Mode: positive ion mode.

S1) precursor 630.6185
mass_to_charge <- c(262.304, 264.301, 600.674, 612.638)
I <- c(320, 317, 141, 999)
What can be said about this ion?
The ion is C42H80NO2+. A better scan would help confirm this. Some main peaks are unassigned, so the spectrum may be mixed. Retention time: 24.6 min.

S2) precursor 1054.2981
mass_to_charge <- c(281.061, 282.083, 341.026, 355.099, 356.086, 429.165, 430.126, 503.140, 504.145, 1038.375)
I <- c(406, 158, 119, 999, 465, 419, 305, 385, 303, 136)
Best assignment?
Likely siloxane background ion. A better scan would help confirm this. Retention time: 25.1 min.

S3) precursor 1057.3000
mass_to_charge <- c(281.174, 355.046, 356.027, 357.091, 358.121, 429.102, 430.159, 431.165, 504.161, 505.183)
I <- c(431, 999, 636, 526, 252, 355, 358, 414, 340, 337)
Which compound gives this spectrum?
Likely siloxane background ion. A better scan would help confirm this. Retention time: 25.3 min.

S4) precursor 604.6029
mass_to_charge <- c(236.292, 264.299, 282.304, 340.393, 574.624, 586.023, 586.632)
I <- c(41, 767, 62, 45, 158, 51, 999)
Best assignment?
The ion is C40H78NO2+. A better scan would help confirm this. Some main peaks are unassigned, so the spectrum may be mixed. Retention time: 24.6 min.

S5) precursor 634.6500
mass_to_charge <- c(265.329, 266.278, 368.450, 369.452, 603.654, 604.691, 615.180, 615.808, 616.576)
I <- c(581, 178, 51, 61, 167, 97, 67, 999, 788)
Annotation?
The ion is C42H84NO2+. A better scan would help confirm this. Some main peaks are unassigned, so the spectrum may be mixed. Retention time: 25.4 min.

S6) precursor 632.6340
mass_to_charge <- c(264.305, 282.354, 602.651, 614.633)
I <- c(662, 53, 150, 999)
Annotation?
Tentative composition C42H82NO2+. A better scan would help confirm this. Some main peaks are unassigned, so the spectrum may be mixed. Retention time: 25.5 min.

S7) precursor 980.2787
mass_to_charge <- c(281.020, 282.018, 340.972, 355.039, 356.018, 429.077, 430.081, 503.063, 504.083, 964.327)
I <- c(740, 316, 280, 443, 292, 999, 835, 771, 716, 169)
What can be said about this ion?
Likely siloxane background ion. A better scan would help confirm this. Retention time: 24.7 min.

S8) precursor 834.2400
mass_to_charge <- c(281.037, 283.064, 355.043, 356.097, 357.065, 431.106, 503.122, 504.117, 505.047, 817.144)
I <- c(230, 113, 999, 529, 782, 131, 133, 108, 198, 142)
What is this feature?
Likely siloxane background ion. A better scan would help confirm this. Retention time: 23.6 min.

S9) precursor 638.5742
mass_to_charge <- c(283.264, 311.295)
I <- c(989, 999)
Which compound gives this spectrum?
Tentative composition C39H76NO5+. Retention time: 23.7 min.

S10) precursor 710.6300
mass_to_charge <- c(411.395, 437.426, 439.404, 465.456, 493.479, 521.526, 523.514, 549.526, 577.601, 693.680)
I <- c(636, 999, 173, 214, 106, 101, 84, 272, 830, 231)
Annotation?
The ion is C43H84NO6+. A better scan would help confirm this. Retention time: 25.4 min.

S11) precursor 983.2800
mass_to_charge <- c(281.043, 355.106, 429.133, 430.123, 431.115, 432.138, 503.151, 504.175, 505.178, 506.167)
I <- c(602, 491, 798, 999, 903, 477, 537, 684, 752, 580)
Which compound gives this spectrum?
Tentative composition C43H52NO25+. What was isolated is the M+1 isotope of that ion. Retention time: 24.7 min.

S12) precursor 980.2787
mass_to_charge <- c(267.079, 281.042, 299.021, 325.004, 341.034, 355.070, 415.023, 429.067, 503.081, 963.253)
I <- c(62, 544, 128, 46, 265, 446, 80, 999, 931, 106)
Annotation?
Likely siloxane background ion. A better scan would help confirm this. Retention time: 24.7 min.

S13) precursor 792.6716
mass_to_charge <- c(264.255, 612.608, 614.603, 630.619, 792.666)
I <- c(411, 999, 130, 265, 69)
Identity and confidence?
Fragment formulas: 630.619 C42H80NO2+, 612.608 C42H78NO+. Probably HexCer 42:2;O2, C48H91NO8, as [M+H-H2O]+. Retention time: 23.6 min.

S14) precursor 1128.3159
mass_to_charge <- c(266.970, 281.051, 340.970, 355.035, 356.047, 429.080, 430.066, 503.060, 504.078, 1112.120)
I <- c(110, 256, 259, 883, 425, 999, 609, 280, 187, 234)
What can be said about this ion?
Likely siloxane background ion. A better scan would help confirm this. Retention time: 25.5 min.

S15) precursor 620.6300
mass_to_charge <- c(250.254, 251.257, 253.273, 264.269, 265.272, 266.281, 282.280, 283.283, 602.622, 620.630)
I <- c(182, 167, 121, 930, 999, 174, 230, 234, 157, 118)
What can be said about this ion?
Likely inorganic or metal-containing ion. A better scan would help confirm this. Retention time: 25.0 min.

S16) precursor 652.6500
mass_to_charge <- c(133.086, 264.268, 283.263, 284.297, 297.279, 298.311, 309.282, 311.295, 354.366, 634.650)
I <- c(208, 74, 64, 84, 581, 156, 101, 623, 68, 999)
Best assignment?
Tentative composition C42H84NO3+. What was isolated is the M+2 isotope of that ion. Retention time: 25.4 min.

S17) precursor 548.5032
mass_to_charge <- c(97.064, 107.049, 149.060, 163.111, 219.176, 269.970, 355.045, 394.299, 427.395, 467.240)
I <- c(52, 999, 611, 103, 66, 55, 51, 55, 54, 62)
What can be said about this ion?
[M+NH4]+ of C35H62O3; probably Irganox 1076, CCCCCCCCCCCCCCCCCCOC(=O)CCc1cc(C(C)(C)C)c(O)c(C(C)(C)C)c1 or a near isomer. Likely class: Fatty Acyls. A better scan would help confirm this. Retention time: 23.5 min.
Possible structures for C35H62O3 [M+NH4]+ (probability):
- Irganox 1076, CCCCCCCCCCCCCCCCCCOC(=O)CCc1cc(C(C)(C)C)c(O)c(C(C)(C)C)c1, p=78%
- something else, p=22%

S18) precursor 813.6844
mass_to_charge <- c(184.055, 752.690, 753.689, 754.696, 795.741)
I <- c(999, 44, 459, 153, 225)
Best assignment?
Tentative composition C47H94N2O6P+. A better scan would help confirm this. Some main peaks are unassigned, so the spectrum may be mixed. Retention time: 23.8 min.

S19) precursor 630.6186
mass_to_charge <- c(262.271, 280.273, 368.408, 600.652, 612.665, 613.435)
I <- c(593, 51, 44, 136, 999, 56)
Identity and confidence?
The ion is C42H80NO2+. A better scan would help confirm this. Some main peaks are unassigned, so the spectrum may be mixed. Retention time: 24.8 min.

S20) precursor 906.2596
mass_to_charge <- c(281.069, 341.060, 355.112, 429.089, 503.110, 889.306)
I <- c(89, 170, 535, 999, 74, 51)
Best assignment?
Likely siloxane background ion. A better scan would help confirm this. Retention time: 24.2 min.

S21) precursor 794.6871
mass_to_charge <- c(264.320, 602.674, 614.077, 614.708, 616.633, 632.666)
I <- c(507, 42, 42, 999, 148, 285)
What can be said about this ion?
The ion is C48H92NO7+. A better scan would help confirm this. Some main peaks are unassigned, so the spectrum may be mixed. Retention time: 24.5 min.

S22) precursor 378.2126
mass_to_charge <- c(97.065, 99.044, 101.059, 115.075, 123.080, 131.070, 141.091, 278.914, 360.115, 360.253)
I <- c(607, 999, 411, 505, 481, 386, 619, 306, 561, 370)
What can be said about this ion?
Formula candidates: C17H32NO8+ (score 0.50, explains 52%). Fragments with one fitting formula: 141.091 C8H13O2+, 131.070 C6H11O3+. Retention time: 25.1 min.

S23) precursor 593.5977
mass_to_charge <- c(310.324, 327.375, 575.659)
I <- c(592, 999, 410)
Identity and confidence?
The ion is C38H77N2O2+. A better scan would help confirm this. Retention time: 24.1 min.

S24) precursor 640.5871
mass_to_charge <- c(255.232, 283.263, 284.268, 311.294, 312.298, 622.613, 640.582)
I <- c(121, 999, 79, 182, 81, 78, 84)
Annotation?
Peaks explained: 311.294 C20H39O2+, 283.263 C18H35O2+, 255.232 C16H31O2+. Tentative composition C39H78NO5+. Retention time: 24.4 min.

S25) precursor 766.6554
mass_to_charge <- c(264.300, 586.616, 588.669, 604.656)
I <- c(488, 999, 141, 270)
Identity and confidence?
The ion is C46H88NO7+. A better scan would help confirm this. Retention time: 23.6 min.

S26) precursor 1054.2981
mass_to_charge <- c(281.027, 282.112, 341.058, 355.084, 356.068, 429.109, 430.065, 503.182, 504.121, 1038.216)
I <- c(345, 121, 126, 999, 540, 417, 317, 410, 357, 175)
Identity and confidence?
Likely siloxane background ion. A better scan would help confirm this. Retention time: 25.3 min.

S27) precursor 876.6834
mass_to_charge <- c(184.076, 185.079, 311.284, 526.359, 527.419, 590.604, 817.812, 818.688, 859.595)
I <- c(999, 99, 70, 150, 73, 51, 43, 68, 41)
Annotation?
Probably PC O-44:6, C52H94NO7P, as [M+H]+. Retention time: 23.9 min.

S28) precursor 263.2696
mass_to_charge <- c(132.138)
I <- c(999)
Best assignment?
Tentative composition C14H35N2O2+. Retention time: 25.2 min.

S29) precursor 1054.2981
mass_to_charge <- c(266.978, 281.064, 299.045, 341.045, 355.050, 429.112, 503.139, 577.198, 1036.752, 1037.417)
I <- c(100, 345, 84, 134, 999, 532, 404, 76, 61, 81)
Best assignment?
Likely siloxane background ion. A better scan would help confirm this. Retention time: 25.1 min.

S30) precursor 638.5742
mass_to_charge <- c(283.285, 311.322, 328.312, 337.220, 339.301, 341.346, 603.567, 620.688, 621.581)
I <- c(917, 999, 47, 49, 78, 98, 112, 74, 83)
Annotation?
Tentative composition C39H76NO5+. A better scan would help confirm this. Retention time: 23.7 min.

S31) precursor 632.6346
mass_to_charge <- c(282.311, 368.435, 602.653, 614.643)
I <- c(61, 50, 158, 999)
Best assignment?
Likely inorganic or metal-containing ion. Retention time: 25.3 min.

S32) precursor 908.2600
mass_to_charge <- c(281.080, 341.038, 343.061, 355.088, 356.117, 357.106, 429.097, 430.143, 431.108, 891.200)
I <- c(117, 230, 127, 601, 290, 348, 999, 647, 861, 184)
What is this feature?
Likely siloxane background ion. A better scan would help confirm this. Retention time: 24.2 min.

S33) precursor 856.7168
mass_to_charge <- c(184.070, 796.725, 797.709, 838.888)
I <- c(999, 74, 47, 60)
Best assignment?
Tentative composition C50H99NO7P+. Retention time: 24.8 min.

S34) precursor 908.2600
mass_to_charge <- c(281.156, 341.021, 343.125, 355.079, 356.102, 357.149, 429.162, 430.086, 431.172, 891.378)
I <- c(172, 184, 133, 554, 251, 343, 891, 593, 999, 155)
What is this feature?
Likely siloxane background ion. A better scan would help confirm this. Retention time: 24.3 min.

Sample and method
MS platform: LTQ Velos ETD
Preparation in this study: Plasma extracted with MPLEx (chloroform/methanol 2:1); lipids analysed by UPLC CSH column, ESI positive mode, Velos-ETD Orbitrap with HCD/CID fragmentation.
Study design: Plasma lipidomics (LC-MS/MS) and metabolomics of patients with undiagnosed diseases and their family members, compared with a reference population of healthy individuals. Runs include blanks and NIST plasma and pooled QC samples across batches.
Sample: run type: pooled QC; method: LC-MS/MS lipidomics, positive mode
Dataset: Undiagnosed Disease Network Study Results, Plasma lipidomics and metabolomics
